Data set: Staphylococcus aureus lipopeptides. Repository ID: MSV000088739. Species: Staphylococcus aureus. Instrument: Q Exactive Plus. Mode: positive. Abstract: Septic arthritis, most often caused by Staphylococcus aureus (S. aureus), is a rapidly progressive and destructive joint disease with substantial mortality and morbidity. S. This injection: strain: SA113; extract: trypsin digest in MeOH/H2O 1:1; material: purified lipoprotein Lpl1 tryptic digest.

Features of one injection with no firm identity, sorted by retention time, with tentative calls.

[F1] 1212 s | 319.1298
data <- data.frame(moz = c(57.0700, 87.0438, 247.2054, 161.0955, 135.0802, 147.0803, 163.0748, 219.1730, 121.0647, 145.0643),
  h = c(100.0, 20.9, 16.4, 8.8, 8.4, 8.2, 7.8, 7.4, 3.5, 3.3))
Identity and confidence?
Ranked ion formulas (unconfirmed): C14H24O6P+, score 0.57. Top candidate: [M+H]+ of C14H23O6P. Under C14H24O6P+: fragments: 163.0748 C10H11O2+, 161.0955 C11H13O+, 147.0803 C10H11O+, 135.0802 C9H11O+, 87.0438 C4H7O2+, 57.0700 C4H9+.

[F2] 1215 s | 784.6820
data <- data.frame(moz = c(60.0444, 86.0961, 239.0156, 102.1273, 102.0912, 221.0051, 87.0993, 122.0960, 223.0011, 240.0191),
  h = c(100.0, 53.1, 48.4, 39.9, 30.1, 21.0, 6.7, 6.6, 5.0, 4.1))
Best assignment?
Fragments with one fitting formula: 122.0960 C8H12N+, 102.1273 C6H16N+, 102.0912 C5H12NO+, 86.0961 C5H12N+, 60.0444 C2H6NO+. Often a marker: 86.0961 (leucine or isoleucine immonium); isomers are possible.

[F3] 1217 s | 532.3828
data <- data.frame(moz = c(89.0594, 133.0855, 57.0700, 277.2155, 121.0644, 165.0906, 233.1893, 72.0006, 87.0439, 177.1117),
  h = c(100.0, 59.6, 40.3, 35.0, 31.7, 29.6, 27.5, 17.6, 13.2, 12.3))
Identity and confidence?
Likely CC(C)(C)CC(C)(C)c1ccc(OCCOCCOCCOCCOCCOCCOCCO)cc1 (C28H50O8, [M+NH4]+). Class: Benzene and substituted derivatives.
Fragment ions: 57.0700 C4H9+ from *C(C)(C)C | 87.0439 C4H7O2+ | 121.0644 C8H9O+ | 165.0906 C10H13O2+ | 233.1893 C16H25O+ from *CCOc1ccc(C(C)(C)CC(C)(C)C)cc1 | 277.2155 C18H29O2+ from *CCOCCOc1ccc(C(C)(C)CC(C)(C)C)cc1
Possible structures for C28H50O8 [M+NH4]+ (probability): 0.78 CC(C)(C)CC(C)(C)c1ccc(OCCOCCOCCOCCOCCOCCOCCO)cc1 | 0.22 other

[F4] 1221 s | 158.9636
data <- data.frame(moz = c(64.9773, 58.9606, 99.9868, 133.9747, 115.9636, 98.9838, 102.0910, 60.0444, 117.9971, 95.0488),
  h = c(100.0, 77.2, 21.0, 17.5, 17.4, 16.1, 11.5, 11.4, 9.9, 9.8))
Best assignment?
Unknown.

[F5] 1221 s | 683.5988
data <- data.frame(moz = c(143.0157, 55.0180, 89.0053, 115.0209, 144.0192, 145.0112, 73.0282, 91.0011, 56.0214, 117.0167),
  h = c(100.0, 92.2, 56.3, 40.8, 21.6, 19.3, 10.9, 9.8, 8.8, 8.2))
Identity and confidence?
Fragments with one fitting formula: 73.0282 C3H5O2+, 55.0180 C3H3O+.

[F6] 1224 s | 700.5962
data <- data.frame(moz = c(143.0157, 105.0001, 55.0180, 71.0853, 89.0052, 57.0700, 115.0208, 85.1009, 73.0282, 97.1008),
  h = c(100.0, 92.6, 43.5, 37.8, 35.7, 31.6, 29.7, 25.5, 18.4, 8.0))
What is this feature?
Best ion formula, uncertain: C42H83O5S+. What was isolated is the M+1 isotope of that ion.

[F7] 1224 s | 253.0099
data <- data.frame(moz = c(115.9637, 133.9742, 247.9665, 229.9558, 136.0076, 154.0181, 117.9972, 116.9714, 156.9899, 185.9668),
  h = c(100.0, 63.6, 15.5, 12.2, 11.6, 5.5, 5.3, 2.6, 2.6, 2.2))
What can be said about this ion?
Likely inorganic or metal-containing ion.

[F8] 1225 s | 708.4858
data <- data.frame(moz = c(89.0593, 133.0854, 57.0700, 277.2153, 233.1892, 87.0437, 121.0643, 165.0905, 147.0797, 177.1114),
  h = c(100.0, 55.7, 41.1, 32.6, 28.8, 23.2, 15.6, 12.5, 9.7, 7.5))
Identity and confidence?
Likely Octoxynol-11, CC(C)(C)CC(C)(C)c1ccc(OCCOCCOCCOCCOCCOCCOCCOCCOCCOCCOCCO)cc1 (C36H66O12, [M+NH4]+). Class: Benzene and substituted derivatives.
Fragment ions: 57.0700 C4H9+ from *C(C)(C)C | 87.0437 C4H7O2+ | 89.0593 C4H9O2+ from *CCOCCO | 121.0643 C8H9O+ | 133.0854 C6H13O3+ from *CCOCCOCCO | 147.0797 C10H11O+ | 165.0905 C10H13O2+ | 177.1114 C8H17O4+ from *CCOCCOCCOCCO | 233.1892 C16H25O+ from *CCOc1ccc(C(C)(C)CC(C)(C)C)cc1 | 277.2153 C18H29O2+ from *CCOCCOc1ccc(C(C)(C)CC(C)(C)C)cc1
Possible structures for C36H66O12 [M+NH4]+ (probability): 0.76 Octoxynol-11, CC(C)(C)CC(C)(C)c1ccc(OCCOCCOCCOCCOCCOCCOCCOCCOCCOCCOCCO)cc1 | 0.03 CCCCCCCCc1ccc(OCCOCCOCCOCCOCCOCCOCCOCCOCCOCCOCCO)cc1 | 0.21 other

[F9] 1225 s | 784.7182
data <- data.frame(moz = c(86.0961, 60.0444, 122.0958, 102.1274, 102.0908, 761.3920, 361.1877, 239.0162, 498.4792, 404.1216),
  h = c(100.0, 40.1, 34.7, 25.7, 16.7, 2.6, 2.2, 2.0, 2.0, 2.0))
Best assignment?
Fragments with one fitting formula: 122.0958 C8H12N+, 102.1274 C6H16N+, 102.0908 C5H12NO+, 86.0961 C5H12N+, 60.0444 C2H6NO+. Often a marker: 86.0961 (leucine or isoleucine immonium); isomers are possible.

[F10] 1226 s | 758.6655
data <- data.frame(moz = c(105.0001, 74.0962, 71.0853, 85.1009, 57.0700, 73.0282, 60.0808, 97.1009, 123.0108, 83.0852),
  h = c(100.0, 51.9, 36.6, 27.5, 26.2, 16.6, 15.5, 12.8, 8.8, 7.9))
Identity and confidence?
Fragments with one fitting formula: 97.1009 C7H13+, 85.1009 C6H13+, 83.0852 C6H11+, 74.0962 C4H12N+, 73.0282 C3H5O2+, 71.0853 C5H11+, 60.0808 C3H10N+, 57.0700 C4H9+.

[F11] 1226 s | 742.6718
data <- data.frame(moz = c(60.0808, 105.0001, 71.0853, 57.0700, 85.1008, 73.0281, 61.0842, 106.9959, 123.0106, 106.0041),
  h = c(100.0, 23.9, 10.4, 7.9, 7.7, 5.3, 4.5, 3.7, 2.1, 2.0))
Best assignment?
Fragments with one fitting formula: 85.1008 C6H13+, 73.0281 C3H5O2+, 71.0853 C5H11+, 60.0808 C3H10N+, 57.0700 C4H9+.

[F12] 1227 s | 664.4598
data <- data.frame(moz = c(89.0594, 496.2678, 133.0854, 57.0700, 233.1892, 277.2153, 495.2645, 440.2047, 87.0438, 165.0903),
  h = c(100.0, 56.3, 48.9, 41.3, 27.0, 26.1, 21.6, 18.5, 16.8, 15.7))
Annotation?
Best ion formula, uncertain: C34H66NO11+.
Fragment ions: 57.0700 C4H9+ | 87.0438 C4H7O2+ | 89.0594 C4H9O2+ | 133.0854 C6H13O3+ | 165.0903 C10H13O2+ | 233.1892 C16H25O+ | 277.2153 C18H29O2+

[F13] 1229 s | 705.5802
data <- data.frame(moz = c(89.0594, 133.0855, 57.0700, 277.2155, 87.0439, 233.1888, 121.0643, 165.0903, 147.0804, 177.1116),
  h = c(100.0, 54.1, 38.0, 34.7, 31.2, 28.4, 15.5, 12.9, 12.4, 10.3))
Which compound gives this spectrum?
Fragments with one fitting formula: 133.0855 C6H13O3+, 121.0643 C8H9O+, 89.0594 C4H9O2+, 87.0439 C4H7O2+, 57.0700 C4H9+. Often a marker: 133.0855 (polyethylene glycol unit), 89.0594 (polyethylene glycol unit); isomers are possible.

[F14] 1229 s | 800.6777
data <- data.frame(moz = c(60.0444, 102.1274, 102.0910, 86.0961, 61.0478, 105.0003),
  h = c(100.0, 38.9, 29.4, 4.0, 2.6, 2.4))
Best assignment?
Fragments with one fitting formula: 102.1274 C6H16N+, 102.0910 C5H12NO+, 60.0444 C2H6NO+.

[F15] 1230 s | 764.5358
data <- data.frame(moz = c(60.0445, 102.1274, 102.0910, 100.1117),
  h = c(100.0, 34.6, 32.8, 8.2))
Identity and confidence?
Fragments with one fitting formula: 102.1274 C6H16N+, 102.0910 C5H12NO+, 100.1117 C6H14N+, 60.0445 C2H6NO+.

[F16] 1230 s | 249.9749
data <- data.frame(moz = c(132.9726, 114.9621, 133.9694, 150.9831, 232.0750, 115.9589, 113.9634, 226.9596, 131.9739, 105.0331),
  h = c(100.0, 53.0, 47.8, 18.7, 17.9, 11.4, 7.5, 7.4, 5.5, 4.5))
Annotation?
Likely inorganic or metal-containing ion.

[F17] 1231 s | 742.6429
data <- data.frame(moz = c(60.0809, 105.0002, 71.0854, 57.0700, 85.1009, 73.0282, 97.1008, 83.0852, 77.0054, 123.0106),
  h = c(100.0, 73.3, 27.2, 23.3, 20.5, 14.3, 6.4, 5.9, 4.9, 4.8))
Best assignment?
Fragments with one fitting formula: 97.1008 C7H13+, 85.1009 C6H13+, 83.0852 C6H11+, 73.0282 C3H5O2+, 71.0854 C5H11+, 60.0809 C3H10N+, 57.0700 C4H9+.

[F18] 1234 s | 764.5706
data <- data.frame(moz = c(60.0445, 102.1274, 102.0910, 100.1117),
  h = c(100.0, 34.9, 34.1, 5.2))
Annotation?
Fragments with one fitting formula: 102.1274 C6H16N+, 102.0910 C5H12NO+, 100.1117 C6H14N+, 60.0445 C2H6NO+.

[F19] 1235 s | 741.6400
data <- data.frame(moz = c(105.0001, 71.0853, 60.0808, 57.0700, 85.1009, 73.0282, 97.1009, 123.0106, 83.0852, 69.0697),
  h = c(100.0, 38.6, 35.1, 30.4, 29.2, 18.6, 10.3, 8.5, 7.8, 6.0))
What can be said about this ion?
Fragments with one fitting formula: 97.1009 C7H13+, 85.1009 C6H13+, 83.0852 C6H11+, 73.0282 C3H5O2+, 71.0853 C5H11+, 69.0697 C5H9+, 60.0808 C3H10N+, 57.0700 C4H9+.

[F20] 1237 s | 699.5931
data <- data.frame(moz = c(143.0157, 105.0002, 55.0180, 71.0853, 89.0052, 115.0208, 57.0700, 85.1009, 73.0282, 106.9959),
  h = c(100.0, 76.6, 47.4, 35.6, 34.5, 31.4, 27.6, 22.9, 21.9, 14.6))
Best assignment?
Best ion formula, uncertain: C42H83O5S+. This scan alone may not settle the call.
Fragment ions: 55.0180 C3H3O+ | 57.0700 C4H9+ | 71.0853 C5H11+ | 73.0282 C3H5O2+ | 85.1009 C6H13+ | 89.0052 C3H5OS+ | 105.0002 C3H5O2S+ | 115.0208 C5H7OS+ | 143.0157 C6H7O2S+
Possible structures for C42H82O5S [M+H]+ (probability): 0.17 octadecyl 3-(3-octadecoxy-3-oxopropyl)sulfinylpropanoate, CCCCCCCCCCCCCCCCCCOC(=O)CCS(=O)CCC(=O)OCCCCCCCCCCCCCCCCCC | 0.83 other

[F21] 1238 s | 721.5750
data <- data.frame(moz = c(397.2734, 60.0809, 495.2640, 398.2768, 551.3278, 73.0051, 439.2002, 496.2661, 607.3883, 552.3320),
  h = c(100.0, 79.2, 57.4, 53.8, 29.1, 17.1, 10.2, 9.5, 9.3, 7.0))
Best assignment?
Best ion formula, uncertain: C42H82NaO5S+. This ion alone may not settle the call. Much of the strong signal is not assigned to this ion.

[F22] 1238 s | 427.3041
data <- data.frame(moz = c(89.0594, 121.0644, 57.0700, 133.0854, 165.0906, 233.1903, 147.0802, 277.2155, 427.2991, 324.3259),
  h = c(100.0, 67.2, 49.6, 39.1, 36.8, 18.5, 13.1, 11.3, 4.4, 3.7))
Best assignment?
Tentatively CC(C)(C)CC(C)(C)c1ccc(OCCOCCOCCOCCOCCO)cc1 or a related isomer (C24H42O6, [M+H]+). Class: Benzene and substituted derivatives.
Fragment ions: 57.0700 C4H9+ | 121.0644 C8H9O+ | 147.0802 C10H11O+ | 165.0906 C10H13O2+ | 277.2155 C18H29O2+ (loss of C6H14O4) | 427.2991 C24H43O6+ precursor
Possible structures for C24H42O6 [M+H]+ (probability): 0.40 CC(C)(C)CC(C)(C)c1ccc(OCCOCCOCCOCCOCCO)cc1 | 0.60 other

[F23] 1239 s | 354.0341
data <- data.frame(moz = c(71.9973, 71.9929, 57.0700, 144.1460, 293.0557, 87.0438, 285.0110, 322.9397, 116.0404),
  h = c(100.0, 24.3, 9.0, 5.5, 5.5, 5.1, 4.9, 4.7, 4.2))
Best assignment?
Fragments with one fitting formula: 87.0438 C4H7O2+, 57.0700 C4H9+.

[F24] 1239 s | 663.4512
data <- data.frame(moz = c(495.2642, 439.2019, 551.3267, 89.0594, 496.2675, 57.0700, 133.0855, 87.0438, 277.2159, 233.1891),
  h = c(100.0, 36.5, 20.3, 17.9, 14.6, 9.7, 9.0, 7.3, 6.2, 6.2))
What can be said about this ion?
Likely Tris(2,4-di-tert-butylphenyl)phosphate, CC(C)(C)c1ccc(OP(=O)(Oc2ccc(C(C)(C)C)cc2C(C)(C)C)Oc2ccc(C(C)(C)C)cc2C(C)(C)C)c(C(C)(C)C)c1 (C42H63O4P, [M+H]+). Class: Organic phosphoric acids and derivatives.
Fragment ions: 57.0700 C4H9+ from *C(C)(C)C | 233.1891 C16H25O+ | 439.2019 C26H32O4P+ | 495.2642 C30H40O4P+ (loss of C12H24) | 551.3267 C34H48O4P+ (loss of C8H16)
Possible structures for C42H63O4P [M+H]+ (probability): 0.79 Tris(2,4-di-tert-butylphenyl)phosphate, CC(C)(C)c1ccc(OP(=O)(Oc2ccc(C(C)(C)C)cc2C(C)(C)C)Oc2ccc(C(C)(C)C)cc2C(C)(C)C)c(C(C)(C)C)c1 | 0.21 other

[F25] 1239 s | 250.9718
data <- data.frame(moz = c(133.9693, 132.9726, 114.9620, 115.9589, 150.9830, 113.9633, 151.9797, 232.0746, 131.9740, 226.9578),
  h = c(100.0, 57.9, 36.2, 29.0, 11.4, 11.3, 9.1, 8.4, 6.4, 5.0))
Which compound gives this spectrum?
Likely inorganic or metal-containing ion.

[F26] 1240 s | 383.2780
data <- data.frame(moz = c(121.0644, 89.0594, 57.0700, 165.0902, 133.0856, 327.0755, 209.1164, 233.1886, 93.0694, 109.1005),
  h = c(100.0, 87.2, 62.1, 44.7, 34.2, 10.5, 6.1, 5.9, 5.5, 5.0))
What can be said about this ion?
Likely Triton X-45(n=4), CC(C)(C)CC(C)(C)c1ccc(OCCOCCOCCOCCO)cc1 (C22H38O5, [M+H]+). Class: Benzene and substituted derivatives.
Fragment ions: 57.0700 C4H9+ from *C(C)(C)C | 93.0694 C7H9+ | 109.1005 C8H13+ | 121.0644 C8H9O+ | 165.0902 C10H13O2+ | 209.1164 C12H17O3+ (loss of C10H22O2) | 233.1886 C16H25O+ from *CCOc1ccc(C(C)(C)CC(C)(C)C)cc1
Possible structures for C22H38O5 [M+H]+ (probability): 0.74 Triton X-45(n=4), CC(C)(C)CC(C)(C)c1ccc(OCCOCCOCCOCCO)cc1 | 0.26 other

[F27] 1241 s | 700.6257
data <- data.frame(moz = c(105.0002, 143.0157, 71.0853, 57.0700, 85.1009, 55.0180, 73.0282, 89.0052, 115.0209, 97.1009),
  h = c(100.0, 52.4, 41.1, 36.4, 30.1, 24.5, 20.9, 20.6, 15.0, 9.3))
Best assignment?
Best ion formula, uncertain: C42H86NO4S+.
Fragment ions: 55.0180 C3H3O+ | 57.0700 C4H9+ | 71.0853 C5H11+ | 73.0282 C3H5O2+ | 85.1009 C6H13+ | 89.0052 C3H5OS+ | 97.1009 C7H13+ | 105.0002 C3H5O2S+ | 115.0209 C5H7OS+ | 143.0157 C6H7O2S+
Possible structures for C42H82O4S [M+NH4]+ (probability): 0.22 octadecyl 3-(3-octadecoxy-3-oxopropyl)sulfanylpropanoate, CCCCCCCCCCCCCCCCCCOC(=O)CCSCCC(=O)OCCCCCCCCCCCCCCCCCC | 0.07 CC(C)CCCCCCCCCCCCCCCOC(=O)CCSCCC(=O)OCCCCCCCCCCCCCCCC(C)C | 0.05 CCCCCCCCC(CCCCCCCC)COC(=O)CCSCCC(=O)OCC(CCCCCCCC)CCCCCCCC | 0.03 CCCCCCCCCCC(CCCCCCCC)COC(=O)CCSCCC(=O)OCC(CCCCCC)CCCCCCCC | 0.63 other

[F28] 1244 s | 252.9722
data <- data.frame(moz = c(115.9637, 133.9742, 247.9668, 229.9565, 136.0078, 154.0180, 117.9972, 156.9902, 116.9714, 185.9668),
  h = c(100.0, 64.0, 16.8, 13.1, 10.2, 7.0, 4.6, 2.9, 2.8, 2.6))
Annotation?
Likely inorganic or metal-containing ion.

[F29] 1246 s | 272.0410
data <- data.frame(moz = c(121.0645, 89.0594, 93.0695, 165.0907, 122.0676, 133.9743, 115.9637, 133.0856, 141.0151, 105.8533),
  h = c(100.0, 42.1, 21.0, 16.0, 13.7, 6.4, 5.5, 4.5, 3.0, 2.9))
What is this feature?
Fragments with one fitting formula: 121.0645 C8H9O+, 93.0695 C7H9+, 89.0594 C4H9O2+. Often a marker: 89.0594 (polyethylene glycol unit); isomers are possible.

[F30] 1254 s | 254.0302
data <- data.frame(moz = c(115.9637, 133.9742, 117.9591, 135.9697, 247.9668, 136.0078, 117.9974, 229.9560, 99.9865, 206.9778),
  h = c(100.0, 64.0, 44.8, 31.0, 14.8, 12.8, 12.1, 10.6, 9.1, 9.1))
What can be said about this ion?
Likely inorganic or metal-containing ion.

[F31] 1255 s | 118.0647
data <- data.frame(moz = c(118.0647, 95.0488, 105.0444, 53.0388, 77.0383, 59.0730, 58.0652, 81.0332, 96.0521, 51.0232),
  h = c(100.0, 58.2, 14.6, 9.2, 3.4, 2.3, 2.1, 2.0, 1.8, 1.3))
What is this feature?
Best ion formula, uncertain: C8H8N+.

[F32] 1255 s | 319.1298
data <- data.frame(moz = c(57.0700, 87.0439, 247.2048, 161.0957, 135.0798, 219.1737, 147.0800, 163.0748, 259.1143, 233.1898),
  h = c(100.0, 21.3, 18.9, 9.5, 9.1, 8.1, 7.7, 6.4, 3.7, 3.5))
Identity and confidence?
Ranked ion formulas (unconfirmed): C14H24O6P+, score 0.57; C19H20NaO3+, score 0.09; C15H24ClO5+, score 0.08. Top candidate: [M+H]+ of C14H23O6P. Under C14H24O6P+: fragments: 163.0748 C10H11O2+, 161.0957 C11H13O+, 147.0800 C10H11O+, 135.0798 C9H11O+, 87.0439 C4H7O2+, 57.0700 C4H9+.

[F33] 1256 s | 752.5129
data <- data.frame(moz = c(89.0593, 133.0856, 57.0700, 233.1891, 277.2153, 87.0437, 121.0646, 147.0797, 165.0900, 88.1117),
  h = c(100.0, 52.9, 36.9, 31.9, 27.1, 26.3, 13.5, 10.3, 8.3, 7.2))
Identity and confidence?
Likely CC(C)(C)CC(C)(C)c1ccc(OCCOCCOCCOCCOCCOCCOCCOCCOCCOCCOCCOCCO)cc1 (C38H70O13, [M+NH4]+). Class: Benzene and substituted derivatives.
Fragment ions: 57.0700 C4H9+ from *C(C)(C)C | 87.0437 C4H7O2+ | 89.0593 C4H9O2+ from *CCOCCO | 121.0646 C8H9O+ | 133.0856 C6H13O3+ from *CCOCCOCCO | 147.0797 C10H11O+ | 165.0900 C10H13O2+ | 233.1891 C16H25O+ from *CCOc1ccc(C(C)(C)CC(C)(C)C)cc1 | 277.2153 C18H29O2+ from *CCOCCOc1ccc(C(C)(C)CC(C)(C)C)cc1
Possible structures for C38H70O13 [M+NH4]+ (probability): 0.75 CC(C)(C)CC(C)(C)c1ccc(OCCOCCOCCOCCOCCOCCOCCOCCOCCOCCOCCOCCO)cc1 | 0.04 CCCCCCCCc1ccc(OCCOCCOCCOCCOCCOCCOCCOCCOCCOCCOCCOCCO)cc1 | 0.21 other

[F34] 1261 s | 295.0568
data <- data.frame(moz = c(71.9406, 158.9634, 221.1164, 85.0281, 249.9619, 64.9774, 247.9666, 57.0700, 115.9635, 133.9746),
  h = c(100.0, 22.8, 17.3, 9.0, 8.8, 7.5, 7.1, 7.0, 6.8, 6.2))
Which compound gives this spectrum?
Likely inorganic or metal-containing ion.
